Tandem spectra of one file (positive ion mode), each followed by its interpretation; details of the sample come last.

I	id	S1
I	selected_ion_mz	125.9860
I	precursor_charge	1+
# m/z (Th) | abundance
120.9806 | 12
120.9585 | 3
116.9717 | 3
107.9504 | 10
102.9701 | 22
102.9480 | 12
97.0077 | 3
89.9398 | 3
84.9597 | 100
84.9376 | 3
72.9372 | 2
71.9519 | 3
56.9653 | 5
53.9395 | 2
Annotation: Likely inorganic or metal-containing ion. tR 4 s.

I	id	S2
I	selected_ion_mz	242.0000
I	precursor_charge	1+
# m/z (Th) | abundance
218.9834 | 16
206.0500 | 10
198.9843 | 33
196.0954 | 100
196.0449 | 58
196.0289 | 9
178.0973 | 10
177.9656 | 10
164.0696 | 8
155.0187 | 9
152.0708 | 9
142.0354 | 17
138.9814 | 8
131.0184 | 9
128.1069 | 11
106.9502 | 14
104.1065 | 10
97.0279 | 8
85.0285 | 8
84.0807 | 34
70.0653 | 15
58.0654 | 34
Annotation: Likely inorganic or metal-containing ion. This scan alone may not settle the call. tR 15 s.

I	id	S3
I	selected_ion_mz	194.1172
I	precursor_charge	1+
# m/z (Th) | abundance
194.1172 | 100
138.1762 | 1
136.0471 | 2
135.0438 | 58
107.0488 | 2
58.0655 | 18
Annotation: Tentatively (4-carboxyphenyl)methyl-trimethylazanium, C[N+](C)(C)Cc1ccc(C(=O)O)cc1 or a related isomer (C11H16NO2, [M]+). tR 3 s.
Peak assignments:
  58.0655 C3H8N+
  107.0488 C7H7O+ (C4H9NO lost)
  135.0438 C8H7O2+ (C3H9N lost)
  194.1172 C11H16NO2+ (precursor)
Candidates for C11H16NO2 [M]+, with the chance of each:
  (4-carboxyphenyl)methyl-trimethylazanium, C[N+](C)(C)Cc1ccc(C(=O)O)cc1: 0.35
  (3-carboxyphenyl)methyl-trimethylazanium, C[N+](C)(C)Cc1cccc(C(=O)O)c1: 0.06
  something else: 0.59

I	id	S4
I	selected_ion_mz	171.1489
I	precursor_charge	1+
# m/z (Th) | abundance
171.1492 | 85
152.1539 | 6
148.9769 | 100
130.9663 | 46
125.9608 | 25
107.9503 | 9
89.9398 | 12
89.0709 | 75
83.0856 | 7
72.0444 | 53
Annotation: Tentative composition C9H19N2O+. tR 3 s.

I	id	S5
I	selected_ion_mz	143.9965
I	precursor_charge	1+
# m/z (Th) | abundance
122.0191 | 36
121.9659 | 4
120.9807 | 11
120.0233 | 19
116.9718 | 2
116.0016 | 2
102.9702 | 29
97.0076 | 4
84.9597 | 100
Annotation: Likely inorganic or metal-containing ion. This scan alone may not settle the call. tR 6 s.

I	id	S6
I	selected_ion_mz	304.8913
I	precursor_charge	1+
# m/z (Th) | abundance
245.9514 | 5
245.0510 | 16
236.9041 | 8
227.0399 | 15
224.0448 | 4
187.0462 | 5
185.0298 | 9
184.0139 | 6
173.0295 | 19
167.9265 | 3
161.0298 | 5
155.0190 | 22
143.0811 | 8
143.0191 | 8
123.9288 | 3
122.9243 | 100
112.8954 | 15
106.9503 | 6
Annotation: Likely inorganic or metal-containing ion. This scan alone may not settle the call. tR 14 s.

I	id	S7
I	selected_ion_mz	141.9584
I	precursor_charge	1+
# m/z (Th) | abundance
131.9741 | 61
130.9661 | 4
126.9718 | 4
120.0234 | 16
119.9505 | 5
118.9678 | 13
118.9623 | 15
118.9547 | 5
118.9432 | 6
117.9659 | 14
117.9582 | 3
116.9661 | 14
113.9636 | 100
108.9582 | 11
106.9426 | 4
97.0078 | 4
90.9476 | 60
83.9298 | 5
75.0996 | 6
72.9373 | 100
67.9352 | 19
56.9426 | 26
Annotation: Likely inorganic or metal-containing ion. tR 3 s.

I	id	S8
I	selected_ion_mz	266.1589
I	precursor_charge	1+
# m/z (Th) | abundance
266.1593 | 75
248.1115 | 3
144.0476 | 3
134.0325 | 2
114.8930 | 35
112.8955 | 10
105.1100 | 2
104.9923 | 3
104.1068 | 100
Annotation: Likely formula C11H24NO6 ([M]+, ion C11H24NO6+). This scan alone may not settle the call. tR 15 s.
Peak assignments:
  104.1068 C5H14NO+
  266.1593 C11H24NO6+ (precursor)
Candidates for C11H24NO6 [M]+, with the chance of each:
  C[N+](C)(C)CCOC1OC(CO)C(O)C(O)C1O: 0.33
  something else: 0.67

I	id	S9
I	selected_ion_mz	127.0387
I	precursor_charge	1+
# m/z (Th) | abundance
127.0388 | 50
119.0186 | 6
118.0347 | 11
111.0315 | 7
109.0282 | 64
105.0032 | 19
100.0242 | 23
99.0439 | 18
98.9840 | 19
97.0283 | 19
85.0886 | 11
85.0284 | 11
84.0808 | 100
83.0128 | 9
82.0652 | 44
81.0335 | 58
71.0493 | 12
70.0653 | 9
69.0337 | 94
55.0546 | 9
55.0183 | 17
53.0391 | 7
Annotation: Neutral losses: H2O to 109.0282, CO to 99.0439, CH2O to 97.0283, CH2O2 to 81.0335. Fragments with one fitting formula: 109.0282 C6H5O2+, 99.0439 C5H7O2+, 97.0283 C5H5O2+, 85.0284 C4H5O2+, 83.0128 C4H3O2+, 81.0335 C5H5O+, 71.0493 C4H7O+, 69.0337 C4H5O+, 55.0546 C4H7+, 55.0183 C3H3O+, 53.0391 C4H5+. tR 19 s.

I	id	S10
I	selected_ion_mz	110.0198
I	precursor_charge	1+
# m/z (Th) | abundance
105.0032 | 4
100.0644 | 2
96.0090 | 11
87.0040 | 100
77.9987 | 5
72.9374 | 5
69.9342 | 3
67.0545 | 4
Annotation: Probably not a sample metabolite as such: magnesium adduct ion, MgC2H4N3O+. tR 4 s.

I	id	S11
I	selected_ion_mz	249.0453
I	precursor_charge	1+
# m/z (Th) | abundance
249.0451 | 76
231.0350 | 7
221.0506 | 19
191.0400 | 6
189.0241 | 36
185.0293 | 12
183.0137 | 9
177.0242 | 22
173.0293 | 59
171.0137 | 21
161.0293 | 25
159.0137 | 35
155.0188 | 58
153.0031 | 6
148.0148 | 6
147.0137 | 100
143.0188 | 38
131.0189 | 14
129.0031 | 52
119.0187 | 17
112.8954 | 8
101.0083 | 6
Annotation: Neutral losses: CO to 221.0506, C2H4O2 to 189.0241, CH2O2 + H2O to 185.0293. tR 16 s.

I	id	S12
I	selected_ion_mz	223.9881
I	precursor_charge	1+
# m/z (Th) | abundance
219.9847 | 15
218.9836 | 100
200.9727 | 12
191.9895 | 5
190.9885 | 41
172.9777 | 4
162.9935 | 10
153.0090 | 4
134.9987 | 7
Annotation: Likely metal adduct ion. tR 13 s.

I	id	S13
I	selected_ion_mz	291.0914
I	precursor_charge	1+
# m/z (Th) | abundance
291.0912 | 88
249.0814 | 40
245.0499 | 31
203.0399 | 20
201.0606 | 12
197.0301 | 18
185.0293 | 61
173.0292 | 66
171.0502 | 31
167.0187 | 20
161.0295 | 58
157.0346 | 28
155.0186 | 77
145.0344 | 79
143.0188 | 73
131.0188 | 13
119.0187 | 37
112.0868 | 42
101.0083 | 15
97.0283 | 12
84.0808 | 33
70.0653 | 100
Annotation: Neutral losses: C2H2O to 249.0814, C2H6O to 245.0499, C6H10O4 to 145.0344. Fragments with one fitting formula: 112.0868 C5H10N3+, 97.0283 C5H5O2+, 84.0808 C5H10N+, 70.0653 C4H8N+. Possible markers: 84.0808 (lysine or pipecolate immonium), 70.0653 (proline immonium). tR 19 s.

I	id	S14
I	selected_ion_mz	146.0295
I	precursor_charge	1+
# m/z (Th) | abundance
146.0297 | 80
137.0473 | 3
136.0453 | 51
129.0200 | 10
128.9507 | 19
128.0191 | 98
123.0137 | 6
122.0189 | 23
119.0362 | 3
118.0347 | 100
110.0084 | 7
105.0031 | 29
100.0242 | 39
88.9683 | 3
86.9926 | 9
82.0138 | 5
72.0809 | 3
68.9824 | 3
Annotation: Probably not a sample metabolite as such: magnesium adduct ion, MgC3H8NO4+. tR 13 s.

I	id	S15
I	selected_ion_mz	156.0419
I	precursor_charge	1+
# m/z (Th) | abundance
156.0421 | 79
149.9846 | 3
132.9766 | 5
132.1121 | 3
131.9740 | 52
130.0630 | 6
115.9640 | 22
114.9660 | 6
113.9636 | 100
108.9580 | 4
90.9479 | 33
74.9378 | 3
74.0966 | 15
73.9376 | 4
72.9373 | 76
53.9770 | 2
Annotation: Likely inorganic or metal-containing ion. This scan alone may not settle the call. tR 10 s.

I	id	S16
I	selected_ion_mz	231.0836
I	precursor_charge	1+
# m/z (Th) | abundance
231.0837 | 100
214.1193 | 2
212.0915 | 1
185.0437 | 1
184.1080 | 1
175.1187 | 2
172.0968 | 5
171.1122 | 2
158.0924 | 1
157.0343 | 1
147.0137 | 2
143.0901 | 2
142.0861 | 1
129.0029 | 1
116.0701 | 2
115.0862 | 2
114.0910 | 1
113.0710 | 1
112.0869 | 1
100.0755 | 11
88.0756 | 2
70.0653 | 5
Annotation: Likely inorganic or metal-containing ion. This scan alone may not settle the call. tR 17 s.

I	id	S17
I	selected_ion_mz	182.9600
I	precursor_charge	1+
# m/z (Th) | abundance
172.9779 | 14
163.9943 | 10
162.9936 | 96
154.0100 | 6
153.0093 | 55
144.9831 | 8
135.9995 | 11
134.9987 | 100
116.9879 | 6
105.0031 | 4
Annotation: Probably not a sample metabolite as such: calcium adduct ion, CaC6H2NO2Na+. tR 14 s.

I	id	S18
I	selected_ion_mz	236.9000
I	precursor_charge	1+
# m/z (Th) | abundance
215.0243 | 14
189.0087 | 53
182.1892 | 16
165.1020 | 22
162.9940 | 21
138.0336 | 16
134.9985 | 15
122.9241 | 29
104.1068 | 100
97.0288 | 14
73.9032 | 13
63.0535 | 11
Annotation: Unassigned. tR 15 s.

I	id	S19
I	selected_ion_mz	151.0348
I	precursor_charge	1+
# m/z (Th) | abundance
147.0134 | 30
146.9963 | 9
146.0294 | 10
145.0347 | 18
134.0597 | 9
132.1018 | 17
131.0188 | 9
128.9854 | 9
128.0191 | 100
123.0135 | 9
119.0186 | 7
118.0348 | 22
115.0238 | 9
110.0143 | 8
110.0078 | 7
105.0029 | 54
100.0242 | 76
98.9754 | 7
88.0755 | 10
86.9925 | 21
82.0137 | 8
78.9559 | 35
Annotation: Probably not a sample metabolite as such: magnesium adduct ion, MgC5H7N2O2+. This scan alone may not settle the call. tR 15 s.

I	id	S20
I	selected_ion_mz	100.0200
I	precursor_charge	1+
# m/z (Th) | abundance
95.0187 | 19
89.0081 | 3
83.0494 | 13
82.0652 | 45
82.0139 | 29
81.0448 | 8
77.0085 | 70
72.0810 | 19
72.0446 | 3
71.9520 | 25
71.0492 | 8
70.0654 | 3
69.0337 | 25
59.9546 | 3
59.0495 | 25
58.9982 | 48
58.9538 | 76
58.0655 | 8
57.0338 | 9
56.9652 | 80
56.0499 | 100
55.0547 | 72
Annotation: No confident match or formula. tR 15 s.

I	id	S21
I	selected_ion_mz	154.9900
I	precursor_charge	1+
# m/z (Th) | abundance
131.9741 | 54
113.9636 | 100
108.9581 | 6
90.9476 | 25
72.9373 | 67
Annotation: Likely inorganic or metal-containing ion. tR 5 s.

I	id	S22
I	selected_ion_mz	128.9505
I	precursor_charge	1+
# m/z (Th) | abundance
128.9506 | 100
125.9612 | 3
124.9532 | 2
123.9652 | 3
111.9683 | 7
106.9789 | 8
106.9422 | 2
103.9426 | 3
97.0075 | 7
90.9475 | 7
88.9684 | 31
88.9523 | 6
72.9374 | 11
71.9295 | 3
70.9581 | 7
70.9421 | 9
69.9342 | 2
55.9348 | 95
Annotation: Likely inorganic or metal-containing ion. tR 3 s.

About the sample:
Source: Homo sapiens
Mass spectrometer: Q Exactive
Sample: extract: ethanol-water (9:1); time: visit 1; material: stool; treatment: sleep restriction/sleep loss; method: C18 reverse phase, positive mode, Q Exactive
Title: ONR Primary - Stool
